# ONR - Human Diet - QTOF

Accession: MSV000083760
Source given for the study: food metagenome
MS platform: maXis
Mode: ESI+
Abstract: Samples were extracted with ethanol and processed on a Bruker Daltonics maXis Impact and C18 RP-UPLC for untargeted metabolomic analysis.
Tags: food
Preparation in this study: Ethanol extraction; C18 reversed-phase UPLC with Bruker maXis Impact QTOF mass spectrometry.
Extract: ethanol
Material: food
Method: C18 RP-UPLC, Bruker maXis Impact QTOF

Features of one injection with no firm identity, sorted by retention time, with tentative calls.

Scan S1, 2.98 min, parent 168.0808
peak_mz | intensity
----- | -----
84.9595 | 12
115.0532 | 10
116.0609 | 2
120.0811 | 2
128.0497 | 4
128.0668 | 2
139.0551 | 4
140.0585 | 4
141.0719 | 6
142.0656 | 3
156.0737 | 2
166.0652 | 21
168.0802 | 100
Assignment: The ion is C12H10N+. May be an in-source fragment.

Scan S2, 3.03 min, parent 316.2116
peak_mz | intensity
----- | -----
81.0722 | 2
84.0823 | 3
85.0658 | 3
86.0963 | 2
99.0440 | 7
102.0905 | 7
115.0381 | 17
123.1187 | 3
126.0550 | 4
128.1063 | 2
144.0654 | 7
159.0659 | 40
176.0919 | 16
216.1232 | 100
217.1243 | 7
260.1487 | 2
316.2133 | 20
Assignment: Tentatively COC(=O)CCC(=O)OCCN1C(C)(C)CC(O)CC1(C)C (C16H29NO5, [M+H]+).
Annotated peaks: 316.2133 C16H30NO5+ precursor; 216.1232 C10H18NO4+; 176.0919 C7H14NO4+; 159.0659 C7H11O4+; 144.0654 C6H10NO3+; 126.0550 C6H8NO2+; 115.0381 C5H7O3+; 102.0905 C5H12NO+; 99.0440 C5H7O2+
Structure candidates for C16H29NO5 [M+H]+, most likely first: COC(=O)CCC(=O)OCCN1C(C)(C)CC(O)CC1(C)C, p=0.65; C=C(CC(=O)OC)OOCCN1C(C)(C)CC(O)CC1(C)C, p=0.06; COC(=O)CCC(=O)OCCN1C(C)(C)CCC(O)C1(C)C, p=0.03; other, p=0.26

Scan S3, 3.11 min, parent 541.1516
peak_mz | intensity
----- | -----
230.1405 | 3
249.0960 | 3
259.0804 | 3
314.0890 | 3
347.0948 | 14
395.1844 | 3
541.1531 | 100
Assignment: The ion is C22H30NaO14+. This scan alone may not settle the call.

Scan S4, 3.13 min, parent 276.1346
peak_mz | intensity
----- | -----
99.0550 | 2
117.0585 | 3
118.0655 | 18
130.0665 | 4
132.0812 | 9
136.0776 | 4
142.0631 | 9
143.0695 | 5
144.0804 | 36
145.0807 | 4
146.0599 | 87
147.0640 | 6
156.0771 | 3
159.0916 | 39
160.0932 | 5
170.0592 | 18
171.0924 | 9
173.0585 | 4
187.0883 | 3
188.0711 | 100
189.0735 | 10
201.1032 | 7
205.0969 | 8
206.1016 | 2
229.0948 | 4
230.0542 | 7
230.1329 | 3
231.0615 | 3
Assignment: Likely Alanyl-tryptophan, CC(N)C(=O)NC(Cc1c[nH]c2ccccc12)C(=O)O or a close isomer (C14H17N3O3, [M+H]+). Class: Carboxylic acids and derivatives.
Annotated peaks: 205.0969 C11H13N2O2+ (loss of C3H5NO); 201.1032 C12H13N2O+ (loss of C2H5NO2); 188.0711 C11H10NO2+ (loss of C3H8N2O); 171.0924 C11H11N2+; 170.0592 C11H8NO+; 159.0916 C10H11N2+; 146.0599 C9H8NO+; 144.0804 C10H10N+; 143.0695 C7H11O3+; 132.0812 C9H10N+; 118.0655 C8H8N+
Structure candidates for C14H17N3O3 [M+H]+, most likely first: Alanyl-tryptophan, CC(N)C(=O)NC(Cc1c[nH]c2ccccc12)C(=O)O, p=0.71; other, p=0.29

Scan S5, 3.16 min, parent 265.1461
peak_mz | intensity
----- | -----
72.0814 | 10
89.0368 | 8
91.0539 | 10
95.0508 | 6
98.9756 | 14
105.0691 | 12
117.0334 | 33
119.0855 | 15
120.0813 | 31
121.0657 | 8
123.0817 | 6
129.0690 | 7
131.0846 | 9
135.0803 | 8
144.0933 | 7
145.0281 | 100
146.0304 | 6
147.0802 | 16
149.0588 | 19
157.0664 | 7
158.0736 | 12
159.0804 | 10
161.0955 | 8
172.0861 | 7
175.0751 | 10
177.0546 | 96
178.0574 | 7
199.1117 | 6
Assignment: Low-mass fragments fit 120.0813 C8H10N+, 119.0855 C9H11+, 91.0539 C7H7+. Formula: undetermined. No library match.

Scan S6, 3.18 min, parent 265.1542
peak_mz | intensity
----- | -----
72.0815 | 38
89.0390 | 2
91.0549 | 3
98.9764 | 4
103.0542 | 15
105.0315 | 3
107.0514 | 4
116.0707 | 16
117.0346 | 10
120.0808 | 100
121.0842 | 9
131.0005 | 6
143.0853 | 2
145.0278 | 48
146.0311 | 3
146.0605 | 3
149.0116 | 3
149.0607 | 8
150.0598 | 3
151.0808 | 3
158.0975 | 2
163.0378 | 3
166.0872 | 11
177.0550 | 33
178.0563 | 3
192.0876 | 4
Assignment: Likely Phenylalanylvaline, CC(C)C(NC(=O)C(N)Cc1ccccc1)C(=O)O or a close isomer (C14H20N2O3, [M+H]+). Class: Carboxylic acids and derivatives.
Annotated peaks: 177.0550 C10H9O3+ (loss of C4H12N2); 166.0872 C9H12NO2+ (loss of C5H9NO); 149.0607 C9H9O2+; 145.0278 C9H5O2+; 120.0808 C8H10N+; 116.0707 C5H10NO2+; 103.0542 C8H7+; 72.0815 C4H10N+
Structure candidates for C14H20N2O3 [M+H]+, most likely first: Phenylalanylvaline, CC(C)C(NC(=O)C(N)Cc1ccccc1)C(=O)O, p=0.48; other, p=0.52

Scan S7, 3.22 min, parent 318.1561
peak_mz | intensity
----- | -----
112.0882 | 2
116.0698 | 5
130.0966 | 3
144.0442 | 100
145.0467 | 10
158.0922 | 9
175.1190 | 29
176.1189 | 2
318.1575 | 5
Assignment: Tentatively N-(1H-indolyl-3-carbonyl)-arginine (2), N=C(N)NCCCC(NC(=O)c1c[nH]c2ccccc12)C(=O)O (C15H19N5O3, [M+H]+). Class: Carboxylic acids and derivatives.
Annotated peaks: 318.1575 C15H20N5O3+ precursor; 175.1190 C6H15N4O2+; 158.0922 C6H12N3O2+; 144.0442 C9H6NO+; 116.0698 C5H10NO2+
Structure candidates for C15H19N5O3 [M+H]+, most likely first: N-(1H-indolyl-3-carbonyl)-arginine (2), N=C(N)NCCCC(NC(=O)c1c[nH]c2ccccc12)C(=O)O, p=0.55; other, p=0.45

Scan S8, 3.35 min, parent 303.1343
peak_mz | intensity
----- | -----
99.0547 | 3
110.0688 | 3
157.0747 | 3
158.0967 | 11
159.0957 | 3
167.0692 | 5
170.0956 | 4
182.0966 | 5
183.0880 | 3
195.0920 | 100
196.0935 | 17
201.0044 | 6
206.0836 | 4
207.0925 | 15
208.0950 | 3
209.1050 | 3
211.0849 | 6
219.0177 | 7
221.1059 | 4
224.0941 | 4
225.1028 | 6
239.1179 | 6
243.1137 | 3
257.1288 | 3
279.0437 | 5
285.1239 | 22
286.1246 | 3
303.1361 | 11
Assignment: Tentatively Aspergillspin B, OCC(O)C(O)CC(O)c1nccc2c1[nH]c1ccccc12 (C16H18N2O4, [M+H]+). Class: Harmala alkaloids.
Annotated peaks: 303.1361 C16H19N2O4+ precursor; 285.1239 C16H17N2O3+ (loss of H2O); 239.1179 C15H15N2O+ (loss of CH2O2 + H2O); 225.1028 C14H13N2O+ (loss of C2H6O3); 207.0925 C14H11N2+ (loss of C2H8O4); 195.0920 C13H11N2+; 182.0966 C13H12N+; 158.0967 C11H12N+
Structure candidates for C16H18N2O4 [M+H]+, most likely first: Aspergillspin B, OCC(O)C(O)CC(O)c1nccc2c1[nH]c1ccccc12, p=0.58; other, p=0.42

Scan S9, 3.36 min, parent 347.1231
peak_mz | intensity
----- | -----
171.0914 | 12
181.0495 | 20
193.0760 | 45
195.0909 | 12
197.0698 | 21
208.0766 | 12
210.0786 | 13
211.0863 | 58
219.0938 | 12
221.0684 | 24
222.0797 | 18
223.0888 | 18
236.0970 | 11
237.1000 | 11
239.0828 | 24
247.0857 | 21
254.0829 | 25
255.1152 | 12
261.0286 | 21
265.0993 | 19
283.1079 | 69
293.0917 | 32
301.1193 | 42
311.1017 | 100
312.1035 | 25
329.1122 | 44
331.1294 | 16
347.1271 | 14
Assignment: Likely formula C17H18N2O6 ([M+H]+, ion C17H19N2O6+).

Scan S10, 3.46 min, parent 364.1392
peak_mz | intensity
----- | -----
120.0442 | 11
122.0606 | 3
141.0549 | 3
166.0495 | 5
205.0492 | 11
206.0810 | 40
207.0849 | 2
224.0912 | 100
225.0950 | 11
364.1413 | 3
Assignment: Best ion formula, uncertain: C18H22NO7+.
Annotated peaks: 364.1413 C18H22NO7+ precursor; 224.0912 C11H14NO4+; 206.0810 C11H12NO3+; 205.0492 C11H9O4+; 166.0495 C8H8NO3+; 120.0442 C7H6NO+

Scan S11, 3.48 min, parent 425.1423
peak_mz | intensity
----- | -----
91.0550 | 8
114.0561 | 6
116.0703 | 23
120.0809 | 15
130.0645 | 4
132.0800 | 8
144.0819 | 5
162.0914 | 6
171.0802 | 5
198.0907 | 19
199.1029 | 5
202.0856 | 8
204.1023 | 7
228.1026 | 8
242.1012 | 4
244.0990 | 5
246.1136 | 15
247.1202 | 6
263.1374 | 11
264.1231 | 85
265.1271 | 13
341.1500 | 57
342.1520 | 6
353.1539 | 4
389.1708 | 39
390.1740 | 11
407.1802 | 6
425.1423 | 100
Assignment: Low-mass fragments fit 171.0802 C12H11O+, 120.0809 C8H10N+, 116.0703 C5H10NO2+. Formula: undetermined. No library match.

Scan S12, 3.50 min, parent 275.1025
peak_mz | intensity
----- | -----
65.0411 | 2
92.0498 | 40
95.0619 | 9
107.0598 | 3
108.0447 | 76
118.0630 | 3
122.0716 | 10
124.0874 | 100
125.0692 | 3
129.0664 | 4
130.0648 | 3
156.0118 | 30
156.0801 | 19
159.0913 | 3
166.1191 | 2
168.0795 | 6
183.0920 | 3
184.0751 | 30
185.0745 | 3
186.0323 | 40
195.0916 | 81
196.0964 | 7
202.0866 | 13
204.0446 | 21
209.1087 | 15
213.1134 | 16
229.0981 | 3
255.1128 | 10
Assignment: Likely formula C14H14N2O4 ([M+H]+, ion C14H15N2O4+). This scan alone may not settle the call.
Annotated peaks: 202.0866 C12H12NO2+ (loss of C2H3NO2); 195.0916 C13H11N2+ (loss of CH4O4); 184.0751 C12H10NO+ (loss of C2H5NO3); 156.0801 C11H10N+; 129.0664 C5H9N2O2+; 108.0447 C6H6NO+; 92.0498 C6H6N+
Structure candidates for C14H14N2O4 [M+H]+, most likely first: CC1(C(=O)O)NC(C(=O)O)Cc2c1[nH]c1ccccc21, p=0.28; O=C(O)CC1NC(C(=O)O)Cc2c1[nH]c1ccccc21 (in silico), p=0.05; other, p=0.67

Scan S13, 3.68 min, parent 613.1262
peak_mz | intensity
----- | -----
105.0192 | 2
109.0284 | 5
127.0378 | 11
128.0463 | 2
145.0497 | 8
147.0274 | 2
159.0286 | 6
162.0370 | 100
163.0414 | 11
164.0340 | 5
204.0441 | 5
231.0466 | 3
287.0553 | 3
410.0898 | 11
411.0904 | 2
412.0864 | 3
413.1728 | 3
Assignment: Low-mass fragments fit 159.0286 C6H7O5+, 145.0497 C6H9O4+. Formula: undetermined. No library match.

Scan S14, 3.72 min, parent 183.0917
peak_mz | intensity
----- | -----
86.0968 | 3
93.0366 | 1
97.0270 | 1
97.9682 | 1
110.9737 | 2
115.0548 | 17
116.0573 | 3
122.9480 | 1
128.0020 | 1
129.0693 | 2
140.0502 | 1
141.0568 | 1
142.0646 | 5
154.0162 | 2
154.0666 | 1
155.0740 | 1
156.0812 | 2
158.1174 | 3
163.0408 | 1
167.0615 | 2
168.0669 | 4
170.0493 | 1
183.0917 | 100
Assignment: Tentatively Harman, Cc1nccc2c1[nH]c1ccccc12 (C12H10N2, [M+H]+). This spectrum alone may not be enough to confirm it.
Annotated peaks: 183.0917 C12H11N2+ precursor; 156.0812 C11H10N+ (loss of HCN); 142.0646 C10H8N+ (loss of C2H3N); 140.0502 C10H6N+ (loss of C2H5N); 129.0693 C10H9+ (loss of C2H2N2); 115.0548 C9H7+ (loss of C3H4N2)
Structure candidates for C12H10N2 [M+H]+, most likely first: Harman, Cc1nccc2c1[nH]c1ccccc12, p=0.65; other, p=0.35

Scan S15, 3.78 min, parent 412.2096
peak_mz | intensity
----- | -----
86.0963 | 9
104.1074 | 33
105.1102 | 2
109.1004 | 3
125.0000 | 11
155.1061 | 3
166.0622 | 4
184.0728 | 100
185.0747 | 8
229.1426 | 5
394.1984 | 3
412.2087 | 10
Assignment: A weak lead: LPC 9:1;O, C17H34NO8P, [M+H]+.
Annotated peaks: 412.2087 C17H35NO8P+ precursor; 184.0728 C5H15NO4P+; 166.0622 C5H13NO3P+; 125.0000 C2H6O4P+; 104.1074 C5H14NO+; 86.0963 C5H12N+

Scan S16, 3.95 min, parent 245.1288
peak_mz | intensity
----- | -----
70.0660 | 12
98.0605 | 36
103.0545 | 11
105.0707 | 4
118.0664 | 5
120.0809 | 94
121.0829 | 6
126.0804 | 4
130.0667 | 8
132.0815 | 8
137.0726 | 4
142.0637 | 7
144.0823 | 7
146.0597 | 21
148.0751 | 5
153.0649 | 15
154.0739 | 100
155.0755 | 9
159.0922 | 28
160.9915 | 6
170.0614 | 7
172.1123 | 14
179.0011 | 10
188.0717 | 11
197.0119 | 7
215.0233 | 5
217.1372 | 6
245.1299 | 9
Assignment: Likely cyclo(L-Phe-D-Pro), O=C1NC(Cc2ccccc2)C(=O)N2CCCC12 or a close isomer (C14H16N2O2, [M+H]+). Class: Carboxylic acids and derivatives.
Annotated peaks: 245.1299 C14H17N2O2+ precursor; 188.0717 C11H10NO2+ (loss of C3H7N); 172.1123 C12H14N+ (loss of C2H3NO2); 159.0922 C10H11N2+ (loss of C4H6O2); 154.0739 C7H10N2O2+•; 148.0751 C9H10NO+ (loss of C5H7NO); 146.0597 C9H8NO+ (loss of C5H9NO); 132.0815 C9H10N+; 120.0809 C8H10N+; 105.0707 C8H9+; 103.0545 C8H7+; 98.0605 C5H8NO+; 70.0660 C4H8N+
Structure candidates for C14H16N2O2 [M+H]+, most likely first: cyclo(L-Phe-D-Pro), O=C1NC(Cc2ccccc2)C(=O)N2CCCC12, p=0.85; 3-benzyl-6-propan-2-ylidenepiperazine-2,5-dione, CC(C)=C1NC(=O)C(Cc2ccccc2)NC1=O, p=0.03; other, p=0.12

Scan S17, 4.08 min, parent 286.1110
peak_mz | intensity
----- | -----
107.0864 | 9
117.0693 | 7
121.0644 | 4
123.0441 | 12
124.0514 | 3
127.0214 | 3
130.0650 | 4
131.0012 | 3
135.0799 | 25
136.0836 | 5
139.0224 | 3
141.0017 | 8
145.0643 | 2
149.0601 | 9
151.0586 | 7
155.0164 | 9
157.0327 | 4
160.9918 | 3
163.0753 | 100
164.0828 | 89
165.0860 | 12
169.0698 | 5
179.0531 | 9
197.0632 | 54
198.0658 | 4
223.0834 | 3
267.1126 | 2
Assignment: Best ion formula, uncertain: C13H20NO4S+. This scan alone may not settle the call.
Annotated peaks: 197.0632 C10H13O2S+ (loss of C3H7NO2); 179.0531 C10H11OS+; 164.0828 C10H12O2+•; 163.0753 C10H11O2+; 155.0164 C7H7O2S+; 151.0586 C9H11S+; 149.0601 C9H9O2+; 135.0799 C9H11O+; 123.0441 C7H7O2+; 121.0644 C8H9O+; 117.0693 C9H9+; 107.0864 C8H11+

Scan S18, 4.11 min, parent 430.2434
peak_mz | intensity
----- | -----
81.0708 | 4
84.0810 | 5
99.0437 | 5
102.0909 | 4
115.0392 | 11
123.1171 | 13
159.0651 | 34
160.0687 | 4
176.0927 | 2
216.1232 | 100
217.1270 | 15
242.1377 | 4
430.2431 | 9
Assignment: Likely COC(=O)CCC(=O)OCCN1C(C)(C)CC(OC(=O)CCC(=O)OC)CC1(C)C (C21H35NO8, [M+H]+). Class: Carboxylic acids and derivatives.
Annotated peaks: 430.2431 C21H36NO8+ precursor; 216.1232 C10H18NO4+; 159.0651 C7H11O4+; 123.1171 C9H15+; 115.0392 C5H7O3+; 102.0909 C5H12NO+; 99.0437 C5H7O2+; 84.0810 C5H10N+ tetrahydropyridinium (piperidine type); 81.0708 C6H9+
Structure candidates for C21H35NO8 [M+H]+, most likely first: COC(=O)CCC(=O)OCCN1C(C)(C)CC(OC(=O)CCC(=O)OC)CC1(C)C, p=0.78; other, p=0.22

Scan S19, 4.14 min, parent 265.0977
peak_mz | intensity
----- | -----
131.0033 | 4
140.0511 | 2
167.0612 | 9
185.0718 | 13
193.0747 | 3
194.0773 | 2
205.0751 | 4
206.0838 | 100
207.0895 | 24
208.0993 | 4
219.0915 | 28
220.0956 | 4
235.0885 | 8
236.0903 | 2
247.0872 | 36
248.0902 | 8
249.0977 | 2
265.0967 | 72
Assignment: Likely Perlolyrine, OCc1ccc(-c2nccc3c2[nH]c2ccccc23)o1 (C16H12N2O2, [M+H]+).
Annotated peaks: 265.0967 C16H13N2O2+ precursor; 247.0872 C16H11N2O+ (loss of H2O); 219.0915 C15H11N2+ (loss of CH2O2); 206.0838 C14H10N2+•; 185.0718 C11H9N2O+ (loss of C5H4O); 167.0612 C11H7N2+ (loss of C5H6O2)
Structure candidates for C16H12N2O2 [M+H]+, most likely first: Perlolyrine, OCc1ccc(-c2nccc3c2[nH]c2ccccc23)o1, p=0.74; other, p=0.26
